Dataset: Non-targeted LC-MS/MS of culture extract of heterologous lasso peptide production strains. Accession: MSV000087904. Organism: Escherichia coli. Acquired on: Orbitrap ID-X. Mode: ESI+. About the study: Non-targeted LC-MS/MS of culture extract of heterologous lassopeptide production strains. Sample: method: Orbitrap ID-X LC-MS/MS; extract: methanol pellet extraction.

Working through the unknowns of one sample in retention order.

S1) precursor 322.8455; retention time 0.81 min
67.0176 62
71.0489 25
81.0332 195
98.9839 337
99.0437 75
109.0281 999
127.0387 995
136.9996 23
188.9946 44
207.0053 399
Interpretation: Fragments with one fitting formula: 109.0281 C6H5O2+, 99.0437 C5H7O2+, 81.0332 C5H5O+, 67.0176 C4H3O+. No formula scored well. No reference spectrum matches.

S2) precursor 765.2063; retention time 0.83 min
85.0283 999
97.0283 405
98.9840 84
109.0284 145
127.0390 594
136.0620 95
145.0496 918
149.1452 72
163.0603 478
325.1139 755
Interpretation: Fragments with one fitting formula: 163.0603 C6H11O5+, 145.0496 C6H9O4+, 136.0620 C5H6N5+, 127.0390 C6H7O3+, 109.0284 C6H5O2+, 97.0283 C5H5O2+, 85.0283 C4H5O2+. No formula scored well. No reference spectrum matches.

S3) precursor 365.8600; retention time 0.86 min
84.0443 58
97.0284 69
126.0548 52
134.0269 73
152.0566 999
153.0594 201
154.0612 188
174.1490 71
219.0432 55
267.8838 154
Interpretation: Fragments with one fitting formula: 154.0612 C6H8N3O2+, 126.0548 C6H8NO2+, 97.0284 C5H5O2+, 84.0443 C4H6NO+. No formula scored well. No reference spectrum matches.

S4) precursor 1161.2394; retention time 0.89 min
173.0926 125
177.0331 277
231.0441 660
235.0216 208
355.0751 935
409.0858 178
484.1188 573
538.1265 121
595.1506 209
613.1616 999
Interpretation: No formula scored well. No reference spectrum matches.

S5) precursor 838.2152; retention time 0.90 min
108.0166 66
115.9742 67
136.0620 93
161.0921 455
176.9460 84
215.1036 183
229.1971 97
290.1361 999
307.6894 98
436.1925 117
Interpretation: Fragments with one fitting formula: 161.0921 C6H13N2O3+, 136.0620 C5H6N5+. No formula scored well. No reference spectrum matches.

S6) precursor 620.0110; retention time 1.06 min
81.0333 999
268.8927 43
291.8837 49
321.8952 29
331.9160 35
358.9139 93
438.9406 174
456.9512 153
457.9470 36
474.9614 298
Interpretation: Likely inorganic or metal-containing ion. (p = 0.80)

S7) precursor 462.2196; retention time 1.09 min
97.0282 546 C5H5O2+
128.0705 586 C6H10NO2+
130.0498 127 C5H8NO3+
136.0618 999 C5H6N5+
147.0765 130 C5H11N2O3+
159.1128 270 C7H15N2O2+
173.0924 575 C7H13N2O3+
258.1100 134 C12H18O6+•
302.1360 254 C14H22O7+•
333.1779 139
Interpretation: Likely formula C18H31N5O9 ([M+H]+, ion C18H32N5O9+). This scan alone may not settle the call. (p = 0.89).
Possible structures for C18H31N5O9 [M+H]+ (probability): CC(C)C(NC(=O)C(N)CO)C(=O)NC(CCC(=O)O)C(=O)NC(CCC(N)=O)C(=O)O (in silico): 0.10 | not listed: 0.90

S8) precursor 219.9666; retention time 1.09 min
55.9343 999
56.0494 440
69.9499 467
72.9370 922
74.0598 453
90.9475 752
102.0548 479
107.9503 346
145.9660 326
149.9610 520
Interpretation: Likely inorganic or metal-containing ion. (p = 0.80)

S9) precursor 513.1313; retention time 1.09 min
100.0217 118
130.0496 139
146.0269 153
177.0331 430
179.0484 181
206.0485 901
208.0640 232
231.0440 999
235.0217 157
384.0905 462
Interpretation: Fragments with one fitting formula: 130.0496 C5H8NO3+. No formula scored well. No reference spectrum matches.

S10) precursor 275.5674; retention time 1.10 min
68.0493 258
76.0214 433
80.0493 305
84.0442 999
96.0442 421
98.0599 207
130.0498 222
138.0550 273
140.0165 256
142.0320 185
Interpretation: Fragments with one fitting formula: 68.0493 C4H6N+. No formula scored well. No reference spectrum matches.

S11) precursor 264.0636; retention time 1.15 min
79.0541 58 C6H7+ (loss of C3H8NO6P)
106.0651 213 C7H8N+ (loss of C2H7O6P)
134.0602 999 C8H8NO+ (loss of CH7O5P)
137.0840 37
166.0498 55 C8H8NO3+ (loss of CH7O3P)
166.0865 83 C9H12NO2+ (loss of H3PO4)
206.8204 36
232.0379 130
Interpretation: Likely COCc1c(COP(=O)(O)O)cnc(C)c1O (C9H14NO6P, [M+H]+). (p = 0.72).
Possible structures for C9H14NO6P [M+H]+ (probability): COCc1c(COP(=O)(O)O)cnc(C)c1O: 0.72 | not listed: 0.28

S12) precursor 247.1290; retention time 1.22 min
55.0541 219 C4H7+ (loss of C6H12N2O5)
70.0650 205 C4H8N+ (loss of C6H11NO5)
72.0806 999 C4H10N+ (loss of C6H9NO5)
81.0696 57 C6H9+ (loss of C4H10N2O5)
84.0443 74 C4H6NO+ (loss of C6H13NO4)
93.0697 62 C7H9+ (loss of C3H10N2O5)
102.0548 61 C4H8NO2+ (loss of C6H11NO3)
120.0805 76 C8H10N+ (loss of C2H9NO5)
130.0859 190 C6H12NO2+ (loss of C4H7NO3)
148.0605 104 C5H10NO4+ (loss of C5H9NO)
Interpretation: Likely Val-Glu, CC(C)C(N)C(=O)NC(CCC(=O)O)C(=O)O or a close isomer (C10H18N2O5, [M+H]+). (p = 0.79).
Possible structures for C10H18N2O5 [M+H]+ (probability): Val-Glu, CC(C)C(N)C(=O)NC(CCC(=O)O)C(=O)O: 0.79 | not listed: 0.21

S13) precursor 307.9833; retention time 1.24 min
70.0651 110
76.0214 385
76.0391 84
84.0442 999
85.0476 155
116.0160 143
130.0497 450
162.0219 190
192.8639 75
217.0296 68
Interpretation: Fragments with one fitting formula: 84.0442 C4H6NO+, 76.0391 C2H6NO2+, 70.0651 C4H8N+. No formula scored well. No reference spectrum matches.

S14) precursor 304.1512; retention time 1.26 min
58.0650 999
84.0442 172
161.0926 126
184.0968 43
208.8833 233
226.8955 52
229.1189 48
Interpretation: Fragments with one fitting formula: 84.0442 C4H6NO+, 58.0650 C3H8N+. Ranked ion formulas (unconfirmed): C18H20F2NO+ (49% of fragment height). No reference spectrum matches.

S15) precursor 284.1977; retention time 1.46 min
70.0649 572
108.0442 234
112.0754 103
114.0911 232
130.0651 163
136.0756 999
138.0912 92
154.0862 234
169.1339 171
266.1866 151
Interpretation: Precursor loses H2O to 266.1866. Ranked ion formulas (unconfirmed): C14H26N3O3+ (88% of fragment height). If right, neutral C14H25N3O3, [M+H]+. Under C14H26N3O3+: fragments: 266.1866 C14H24N3O2+, 169.1339 C9H17N2O+, 154.0862 C8H12NO2+, 138.0912 C8H12NO+, 136.0756 C8H10NO+, 130.0651 C9H8N+, 114.0911 C6H12NO+, 112.0754 C6H10NO+, 108.0442 C6H6NO+, 70.0649 C4H8N+. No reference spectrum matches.

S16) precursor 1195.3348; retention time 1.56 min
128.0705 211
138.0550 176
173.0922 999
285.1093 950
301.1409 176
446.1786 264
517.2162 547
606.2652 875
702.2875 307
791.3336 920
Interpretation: Fragments with one fitting formula: 173.0922 C7H13N2O3+, 138.0550 C7H8NO2+, 128.0705 C6H10NO2+. No formula scored well. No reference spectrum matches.

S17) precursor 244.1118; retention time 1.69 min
70.0650 999 C4H8N+ (loss of C6H10N2O2S)
98.0600 288 C5H8NO+ (loss of C5H10N2OS)
99.0916 159 C5H11N2+ (loss of C5H7NO2S)
100.0950 132
120.0808 816 C8H10N+ (loss of C2H8N2O2S)
125.0711 156 C6H9N2O+ (loss of C4H9NOS)
146.0272 43 C5H8NO2S+ (loss of C5H10N2)
154.0739 178 C7H10N2O2+•
172.1126 55
181.0975 443 C9H13N2O2+ (loss of CH5NS)
Interpretation: Best ion formula, uncertain: C10H18N3O2S+. This scan alone may not settle the call. (p = 0.80)

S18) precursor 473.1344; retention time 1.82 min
129.0656 72 C5H9N2O2+
169.0192 167 C7H7NO2S+•
170.0270 79 C7H8NO2S+
198.0219 999 C8H8NO3S+
224.0378 134 C10H10NO3S+
309.0546 80 C13H13N2O5S+ (loss of C5H12N2O4)
326.0814 58
327.0650 106 C13H15N2O6S+ (loss of C5H10N2O3)
344.0917 95 C13H18N3O6S+ (loss of C5H7NO3)
398.1037 109
Interpretation: Likely formula C18H24N4O9S ([M+H]+, ion C18H25N4O9S+). (p = 0.78)

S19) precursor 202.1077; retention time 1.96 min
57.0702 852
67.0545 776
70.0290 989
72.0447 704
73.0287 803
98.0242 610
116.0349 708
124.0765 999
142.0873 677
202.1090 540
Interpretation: Precursor loses C2H4O2 to 142.0873. Fragments with one fitting formula: 73.0287 C3H5O2+, 72.0447 C3H6NO+, 70.0290 C3H4NO+, 67.0545 C5H7+, 57.0702 C4H9+. No formula scored well. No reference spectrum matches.

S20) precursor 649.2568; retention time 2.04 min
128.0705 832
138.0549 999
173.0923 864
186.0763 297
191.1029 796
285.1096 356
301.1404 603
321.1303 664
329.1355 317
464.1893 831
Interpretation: Fragments with one fitting formula: 173.0923 C7H13N2O3+, 138.0549 C7H8NO2+, 128.0705 C6H10NO2+. No formula scored well. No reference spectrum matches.

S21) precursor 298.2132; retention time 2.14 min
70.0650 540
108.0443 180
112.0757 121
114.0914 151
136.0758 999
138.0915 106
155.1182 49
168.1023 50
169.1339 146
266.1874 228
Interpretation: Precursor loses CH4O to 266.1874. Ranked ion formulas (unconfirmed): C15H28N3O3+ (84% of fragment height). If right, neutral C15H27N3O3, [M+H]+. Under C15H28N3O3+: fragments: 169.1339 C9H17N2O+, 168.1023 C9H14NO2+, 155.1182 C8H15N2O+, 138.0915 C8H12NO+, 136.0758 C8H10NO+, 114.0914 C6H12NO+, 112.0757 C6H10NO+, 108.0443 C6H6NO+, 70.0650 C4H8N+. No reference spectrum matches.

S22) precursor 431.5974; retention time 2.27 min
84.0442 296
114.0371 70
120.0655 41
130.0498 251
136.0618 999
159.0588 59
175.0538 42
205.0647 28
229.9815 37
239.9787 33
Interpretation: Fragments with one fitting formula: 136.0618 C5H6N5+, 130.0498 C5H8NO3+, 84.0442 C4H6NO+. No formula scored well. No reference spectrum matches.

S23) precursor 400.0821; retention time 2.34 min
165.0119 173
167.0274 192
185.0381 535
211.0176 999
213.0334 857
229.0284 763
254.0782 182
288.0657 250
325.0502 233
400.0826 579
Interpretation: Precursor loses C2H5NO2 to 325.0502. No formula scored well. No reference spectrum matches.

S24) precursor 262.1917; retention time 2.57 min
70.0650 102 C4H8N+ (loss of C11H16N2O)
72.0807 406 C4H10N+ (loss of C11H14N2O)
84.0443 58 C4H6NO+ (loss of C11H18N2)
86.0601 120 C4H8NO+ (loss of C11H16N2)
114.0914 491 C6H12NO+ (loss of C9H12N2)
120.0806 192 C8H10N+ (loss of C7H14N2O)
121.0842 183
149.1076 999 C9H13N2+ (loss of C6H11NO)
176.9239 44
262.1924 757 C15H24N3O+ precursor
Interpretation: Best ion formula, uncertain: C15H24N3O+. (p = 0.64)

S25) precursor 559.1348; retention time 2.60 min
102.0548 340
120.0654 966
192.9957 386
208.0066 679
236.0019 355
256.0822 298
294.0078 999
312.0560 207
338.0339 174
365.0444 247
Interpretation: Fragments with one fitting formula: 120.0654 C4H10NO3+, 102.0548 C4H8NO2+. No formula scored well. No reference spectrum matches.

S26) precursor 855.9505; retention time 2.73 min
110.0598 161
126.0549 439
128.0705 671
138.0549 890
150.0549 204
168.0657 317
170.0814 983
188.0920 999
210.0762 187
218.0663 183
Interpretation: Fragments with one fitting formula: 170.0814 C8H12NO3+, 168.0657 C8H10NO3+, 138.0549 C7H8NO2+, 128.0705 C6H10NO2+, 126.0549 C6H8NO2+, 110.0598 C6H8NO+. No formula scored well. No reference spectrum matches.

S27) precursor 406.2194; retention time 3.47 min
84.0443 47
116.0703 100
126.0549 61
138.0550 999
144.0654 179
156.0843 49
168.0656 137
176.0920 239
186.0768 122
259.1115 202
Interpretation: Fragments with one fitting formula: 168.0656 C8H10NO3+, 144.0654 C6H10NO3+, 138.0550 C7H8NO2+, 126.0549 C6H8NO2+, 116.0703 C5H10NO2+. No formula scored well. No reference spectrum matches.

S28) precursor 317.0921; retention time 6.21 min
64.9786 67
98.9840 999 H4O4P+
125.0003 37
127.0154 198 C2H8O4P+ (loss of C8H15O3P)
155.0469 55 C4H12O4P+ (loss of C6H11O3P)
186.9557 110 C2H5O6P2+ (loss of C8H18O)
204.9666 300 C2H7O7P2+ (loss of C8H16)
232.9984 95
261.0298 42
311.2333 33
Interpretation: Likely formula C10H22O7P2 ([M+H]+, ion C10H23O7P2+). (p = 0.71).
Possible structures for C10H22O7P2 [M+H]+ (probability): 2-diethoxyphosphorylethenyl diethyl phosphate, CCOP(=O)(C=COP(=O)(OCC)OCC)OCC: 0.14 | 1-diethoxyphosphorylethenyl diethyl phosphate, C=C(OP(=O)(OCC)OCC)P(=O)(OCC)OCC: 0.08 | CCOP(=O)(OCC)C(=CO)P(=O)(OCC)OCC (in silico): 0.06 | not listed: 0.72

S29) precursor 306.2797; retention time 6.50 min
58.0650 343 C3H8N+
91.0540 999 C7H7+
110.0128 37
113.8375 37
214.2170 301 C13H28NO+ (loss of C7H8)
220.0363 61
223.1961 42
235.0603 83
268.0767 40
306.2802 246 C20H36NO+ precursor
Interpretation: Likely formula C20H36NO ([M]+, ion C20H36NO+). Likely class: Benzene and substituted derivatives. (p = 0.82).
Possible structures for C20H36NO [M]+ (probability): CCCCCCCCCCCC[N+](C)(O)Cc1ccccc1 (in silico): 0.07 | C[N+](C)(CCCCCCCCCCCO)Cc1ccccc1 (in silico): 0.06 | not listed: 0.87

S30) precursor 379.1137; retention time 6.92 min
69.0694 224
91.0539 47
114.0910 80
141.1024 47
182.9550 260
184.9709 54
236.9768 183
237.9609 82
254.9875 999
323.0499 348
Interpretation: Precursor loses C4H8 to 323.0499. Fragments with one fitting formula: 114.0910 C6H12NO+, 69.0694 C5H9+. No formula scored well. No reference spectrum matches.

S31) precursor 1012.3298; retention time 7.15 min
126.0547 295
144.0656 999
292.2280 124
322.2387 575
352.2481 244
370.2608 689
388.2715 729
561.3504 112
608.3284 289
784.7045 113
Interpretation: Fragments with one fitting formula: 144.0656 C6H10NO3+, 126.0547 C6H8NO2+. No formula scored well. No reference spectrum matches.

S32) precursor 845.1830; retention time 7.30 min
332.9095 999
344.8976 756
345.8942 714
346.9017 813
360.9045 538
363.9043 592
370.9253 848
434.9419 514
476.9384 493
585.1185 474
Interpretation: No formula scored well. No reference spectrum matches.

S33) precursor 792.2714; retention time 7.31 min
96.0439 157 C5H6NO+
126.0544 331 C6H8NO2+
144.0649 999 C6H10NO3+
145.0684 254
322.2369 205 C19H32NO3+
323.2407 349
370.2587 178 C20H36NO5+
371.2619 366
388.2699 371 C20H38NO6+
389.2731 790
Interpretation: Likely UDP-3-O-[(3R)-3-hydroxytetradecanoyl]-glucosamine, CCCCCCCCCCCC(O)CC(=O)OC1C(N)C(OP(=O)(O)OP(=O)(O)OCC2OC(n3ccc(=O)[nH]c3=O)C(O)C2O)OC(CO)C1O or a close isomer (C29H51N3O18P2, [M+H]+). (p = 0.72).
Possible structures for C29H51N3O18P2 [M+H]+ (probability): UDP-3-O-[(3R)-3-hydroxytetradecanoyl]-glucosamine, CCCCCCCCCCCC(O)CC(=O)OC1C(N)C(OP(=O)(O)OP(=O)(O)OCC2OC(n3ccc(=O)[nH]c3=O)C(O)C2O)OC(CO)C1O: 0.72 | not listed: 0.28

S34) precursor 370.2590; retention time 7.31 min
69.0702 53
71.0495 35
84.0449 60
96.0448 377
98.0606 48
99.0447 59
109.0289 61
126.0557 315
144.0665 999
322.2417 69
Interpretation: The ion is C20H36NO5+.
